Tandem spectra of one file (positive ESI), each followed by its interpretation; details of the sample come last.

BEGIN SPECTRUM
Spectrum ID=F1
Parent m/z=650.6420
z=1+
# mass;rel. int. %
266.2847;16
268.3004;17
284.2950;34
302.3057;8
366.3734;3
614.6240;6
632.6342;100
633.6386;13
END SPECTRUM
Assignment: Tentatively the lipid Cer 42:1;O2 (C42H83NO3, [M+H]+). Estimated probability 0.67. tR 3861 s.
Peak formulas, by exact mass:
632.6342: C42H82NO2+ (loss of H2O)
614.6240: C42H80NO+ (loss of 2 H2O)
302.3057: C18H40NO2+
284.2950: C18H38NO+
268.3004: C18H38N+
266.2847: C18H36N+

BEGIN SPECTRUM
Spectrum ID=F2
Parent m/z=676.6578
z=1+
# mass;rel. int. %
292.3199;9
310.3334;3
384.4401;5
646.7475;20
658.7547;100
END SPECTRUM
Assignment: Reads as inorganic or metal-containing ion. This scan alone may not settle the call. Estimated probability 0.78. tR 3871 s.

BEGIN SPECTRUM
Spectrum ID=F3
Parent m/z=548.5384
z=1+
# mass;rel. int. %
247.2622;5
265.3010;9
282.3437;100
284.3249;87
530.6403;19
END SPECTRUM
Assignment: Ion formula C36H70NO2+; adduct and structure open. This scan alone may not settle the call. Much of the strong signal is not assigned to this ion. tR 3875 s.

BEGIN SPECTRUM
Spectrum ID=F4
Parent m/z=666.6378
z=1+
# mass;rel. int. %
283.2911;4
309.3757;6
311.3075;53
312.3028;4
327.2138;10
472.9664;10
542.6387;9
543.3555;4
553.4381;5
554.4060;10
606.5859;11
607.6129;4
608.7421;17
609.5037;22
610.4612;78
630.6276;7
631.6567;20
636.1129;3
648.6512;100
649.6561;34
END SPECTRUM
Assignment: Best ion formula, uncertain: C42H84NO4+. Much of the strong signal is not assigned to this ion. tR 3878 s.

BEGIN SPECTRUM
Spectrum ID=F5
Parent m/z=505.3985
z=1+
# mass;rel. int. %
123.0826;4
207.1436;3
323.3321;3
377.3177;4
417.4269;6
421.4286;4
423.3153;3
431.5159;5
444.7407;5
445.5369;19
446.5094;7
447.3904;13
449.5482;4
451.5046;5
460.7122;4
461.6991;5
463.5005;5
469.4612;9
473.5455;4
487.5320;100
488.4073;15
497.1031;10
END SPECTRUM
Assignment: Best ion formula, uncertain: C30H53N2O4+. This scan alone may not settle the call. tR 3879 s.

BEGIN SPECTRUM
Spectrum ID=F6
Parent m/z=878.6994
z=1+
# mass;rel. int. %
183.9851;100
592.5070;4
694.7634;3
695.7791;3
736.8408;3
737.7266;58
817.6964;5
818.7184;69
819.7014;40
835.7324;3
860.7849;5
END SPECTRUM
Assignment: Best ion formula, uncertain: C52H97NO7P+. This scan alone may not settle the call. tR 3888 s.

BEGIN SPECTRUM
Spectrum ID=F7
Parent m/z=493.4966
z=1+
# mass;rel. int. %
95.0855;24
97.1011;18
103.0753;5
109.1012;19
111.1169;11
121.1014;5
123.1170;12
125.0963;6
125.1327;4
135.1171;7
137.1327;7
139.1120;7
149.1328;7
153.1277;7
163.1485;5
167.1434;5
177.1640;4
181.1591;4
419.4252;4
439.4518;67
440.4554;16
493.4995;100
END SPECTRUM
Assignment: Best ion formula, uncertain: C33H65O2+. This scan alone may not settle the call. Estimated probability 0.72. tR 3888 s.
Peak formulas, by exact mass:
493.4995: C33H65O2+ precursor
439.4518: C29H59O2+ (loss of C4H6)
419.4252: C29H55O+ (loss of C4H10O)
181.1591: C12H21O+
177.1640: C13H21+
167.1434: C11H19O+
163.1485: C12H19+
153.1277: C10H17O+
149.1328: C11H17+
139.1120: C9H15O+
137.1327: C10H17+
135.1171: C10H15+
125.1327: C9H17+
125.0963: C8H13O+
123.1170: C9H15+
121.1014: C9H13+
111.1169: C8H15+
109.1012: C8H13+
103.0753: C5H11O2+
97.1011: C7H13+
95.0855: C7H11+

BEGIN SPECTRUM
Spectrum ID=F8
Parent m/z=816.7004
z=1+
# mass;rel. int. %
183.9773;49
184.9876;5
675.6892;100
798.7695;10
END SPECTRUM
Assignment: Best ion formula, uncertain: C47H96N2O6P+. The selected precursor is its M+1 isotope peak. Estimated probability 0.51. tR 3891 s.

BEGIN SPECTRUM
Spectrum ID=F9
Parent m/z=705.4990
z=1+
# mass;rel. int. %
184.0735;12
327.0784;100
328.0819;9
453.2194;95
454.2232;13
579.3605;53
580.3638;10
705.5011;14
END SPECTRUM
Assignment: Ion C45H70O4P+, likely [M+H]+ of C45H69O4P; structure open. Class: Organic phosphoric acids and derivatives. Estimated probability 0.71. tR 3891 s.
Peak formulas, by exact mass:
705.5011: C45H70O4P+ precursor
579.3605: C36H52O4P+
453.2194: C27H34O4P+
327.0784: C18H16O4P+
Structure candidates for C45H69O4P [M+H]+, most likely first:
tris(4-nonylphenyl) phosphate, CCCCCCCCCc1ccc(OP(=O)(Oc2ccc(CCCCCCCCC)cc2)Oc2ccc(CCCCCCCCC)cc2)cc1 (9%)
tris(2-nonylphenyl) phosphate, CCCCCCCCCc1ccccc1OP(=O)(Oc1ccccc1CCCCCCCCC)Oc1ccccc1CCCCCCCCC (8%)
tris[2-(7-methyloctyl)phenyl] phosphate, CC(C)CCCCCCc1ccccc1OP(=O)(Oc1ccccc1CCCCCCC(C)C)Oc1ccccc1CCCCCCC(C)C (4%)
other (79%)

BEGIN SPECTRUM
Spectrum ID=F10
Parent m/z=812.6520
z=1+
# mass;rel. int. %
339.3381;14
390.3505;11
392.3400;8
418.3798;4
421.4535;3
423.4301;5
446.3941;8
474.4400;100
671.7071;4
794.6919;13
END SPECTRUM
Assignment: Ion formula C47H91NO7P+; adduct and structure open. This scan alone may not settle the call. tR 3893 s.

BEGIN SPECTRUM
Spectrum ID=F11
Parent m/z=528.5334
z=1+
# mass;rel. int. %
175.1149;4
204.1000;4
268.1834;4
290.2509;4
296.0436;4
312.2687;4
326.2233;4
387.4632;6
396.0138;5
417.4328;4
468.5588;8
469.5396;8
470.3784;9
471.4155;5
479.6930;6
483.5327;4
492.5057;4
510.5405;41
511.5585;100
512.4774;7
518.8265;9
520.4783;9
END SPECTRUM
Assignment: Best ion formula, uncertain: C33H70NO3+. This scan alone may not settle the call. Much of the strong signal is not assigned to this ion. tR 3895 s.

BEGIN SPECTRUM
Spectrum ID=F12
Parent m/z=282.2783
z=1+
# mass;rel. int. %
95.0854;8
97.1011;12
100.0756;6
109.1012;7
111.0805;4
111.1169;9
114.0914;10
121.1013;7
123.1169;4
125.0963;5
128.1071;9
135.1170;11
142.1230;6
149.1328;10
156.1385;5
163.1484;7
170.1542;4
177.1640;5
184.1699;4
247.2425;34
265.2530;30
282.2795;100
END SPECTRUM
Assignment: Tentatively the lipid FA 18:1 amide (C18H35NO, [M+H]+). Estimated probability 0.61. tR 3895 s.
Peak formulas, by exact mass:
282.2795: C18H36NO+ precursor
265.2530: C18H33O+ (loss of NH3)
247.2425: C18H31+ (loss of H2O + NH3)
184.1699: C11H22NO+ (loss of C7H14)
170.1542: C10H20NO+
156.1385: C9H18NO+
149.1328: C11H17+
142.1230: C8H16NO+
135.1170: C10H15+
128.1071: C7H14NO+
125.0963: C8H13O+
123.1169: C9H15+
121.1013: C9H13+
114.0914: C6H12NO+
111.1169: C8H15+
111.0805: C7H11O+
109.1012: C8H13+
100.0756: C5H10NO+
97.1011: C7H13+
95.0854: C7H11+

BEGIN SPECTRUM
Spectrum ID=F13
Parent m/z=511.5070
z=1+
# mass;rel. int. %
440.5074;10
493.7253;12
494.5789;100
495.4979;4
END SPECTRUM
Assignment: Ion formula C33H67O3+; adduct and structure open. This scan alone may not settle the call. Much of the strong signal is not assigned to this ion. tR 3896 s.

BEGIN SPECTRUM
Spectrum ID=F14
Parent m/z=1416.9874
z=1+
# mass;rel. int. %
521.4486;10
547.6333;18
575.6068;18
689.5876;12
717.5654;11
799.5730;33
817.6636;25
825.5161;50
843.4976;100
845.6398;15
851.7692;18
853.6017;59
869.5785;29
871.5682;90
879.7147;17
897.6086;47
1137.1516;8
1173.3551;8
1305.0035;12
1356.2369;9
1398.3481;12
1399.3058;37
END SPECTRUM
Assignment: Best ion formula, uncertain: C77H144NO17P2+. Much of the strong signal is not assigned to this ion. tR 3897 s.

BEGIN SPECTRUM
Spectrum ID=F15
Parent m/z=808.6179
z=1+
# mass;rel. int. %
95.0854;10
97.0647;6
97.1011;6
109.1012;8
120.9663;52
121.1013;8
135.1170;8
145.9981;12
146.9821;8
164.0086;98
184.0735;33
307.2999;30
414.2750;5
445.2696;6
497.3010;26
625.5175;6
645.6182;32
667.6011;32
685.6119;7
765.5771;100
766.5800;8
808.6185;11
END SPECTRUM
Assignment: Best ion formula, uncertain: C47H87NO7P+. Class: Glycerophospholipids. Estimated probability 0.80. tR 3897 s.
Peak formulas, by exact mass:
808.6185: C47H87NO7P+ precursor
765.5771: C45H82O7P+ (loss of C2H5N)
685.6119: C45H81O4+
667.6011: C45H79O3+
645.6182: C43H81O3+
497.3010: C27H46O6P+
307.2999: C21H39O+
184.0735: C5H15NO4P+
135.1170: C10H15+
121.1013: C9H13+
109.1012: C8H13+
97.1011: C7H13+
97.0647: C6H9O+
95.0854: C7H11+

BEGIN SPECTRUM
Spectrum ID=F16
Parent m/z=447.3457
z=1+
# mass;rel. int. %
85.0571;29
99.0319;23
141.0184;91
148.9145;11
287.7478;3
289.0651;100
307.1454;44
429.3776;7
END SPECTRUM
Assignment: Best ion formula, uncertain: C28H47O4+. This scan alone may not settle the call. Much of the strong signal is not assigned to this ion. tR 3900 s.

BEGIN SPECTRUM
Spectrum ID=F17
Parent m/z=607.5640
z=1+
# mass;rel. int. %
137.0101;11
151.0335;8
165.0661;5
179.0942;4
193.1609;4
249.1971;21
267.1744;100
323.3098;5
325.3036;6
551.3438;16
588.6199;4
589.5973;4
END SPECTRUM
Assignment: Ion formula C39H75O4+; adduct and structure open. This scan alone may not settle the call. tR 3906 s.

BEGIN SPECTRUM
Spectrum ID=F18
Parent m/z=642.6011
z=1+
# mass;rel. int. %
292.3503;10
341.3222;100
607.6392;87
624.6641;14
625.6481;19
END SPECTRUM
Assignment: Best ion formula, uncertain: C39H80NO5+. This scan alone may not settle the call. tR 3907 s.

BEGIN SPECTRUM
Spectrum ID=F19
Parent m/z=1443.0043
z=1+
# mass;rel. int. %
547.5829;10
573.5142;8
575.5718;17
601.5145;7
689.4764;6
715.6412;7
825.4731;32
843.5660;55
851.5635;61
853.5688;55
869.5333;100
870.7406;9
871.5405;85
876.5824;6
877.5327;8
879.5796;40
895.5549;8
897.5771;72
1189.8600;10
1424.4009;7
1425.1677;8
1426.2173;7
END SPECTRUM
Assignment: Best ion formula, uncertain: C79H146NO17P2+. This scan alone may not settle the call. Much of the strong signal is not assigned to this ion. tR 3908 s.

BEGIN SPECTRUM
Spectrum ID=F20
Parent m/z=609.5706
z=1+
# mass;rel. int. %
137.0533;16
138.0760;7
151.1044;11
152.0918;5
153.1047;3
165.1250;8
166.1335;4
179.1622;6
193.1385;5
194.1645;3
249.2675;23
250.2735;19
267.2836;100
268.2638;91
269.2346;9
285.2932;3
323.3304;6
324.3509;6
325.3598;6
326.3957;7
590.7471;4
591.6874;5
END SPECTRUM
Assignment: Best ion formula, uncertain: C39H75O4+. The selected precursor is its M+2 isotope peak. tR 3913 s.

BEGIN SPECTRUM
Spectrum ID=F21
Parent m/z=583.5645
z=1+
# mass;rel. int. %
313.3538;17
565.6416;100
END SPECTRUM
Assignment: Best ion formula, uncertain: C37H75O4+. This scan alone may not settle the call. Much of the strong signal is not assigned to this ion. tR 3915 s.

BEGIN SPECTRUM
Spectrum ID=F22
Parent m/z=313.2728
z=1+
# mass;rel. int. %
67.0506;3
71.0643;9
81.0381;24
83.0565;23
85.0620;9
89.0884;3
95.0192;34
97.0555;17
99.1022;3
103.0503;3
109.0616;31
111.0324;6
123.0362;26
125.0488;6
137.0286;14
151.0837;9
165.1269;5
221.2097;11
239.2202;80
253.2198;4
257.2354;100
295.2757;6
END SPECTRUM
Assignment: Best ion formula, uncertain: C19H37O3+. This scan alone may not settle the call. Much of the strong signal is not assigned to this ion. tR 3917 s.

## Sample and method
Organism: Homo sapiens
Mass spectrometer: LTQ Orbitrap Velos
Method: lipidomics, positive mode
Material: Calu-3 2B4 cells
Treatment: MERS-CoV delta4b mutant infection
Time: 3 hours
Project: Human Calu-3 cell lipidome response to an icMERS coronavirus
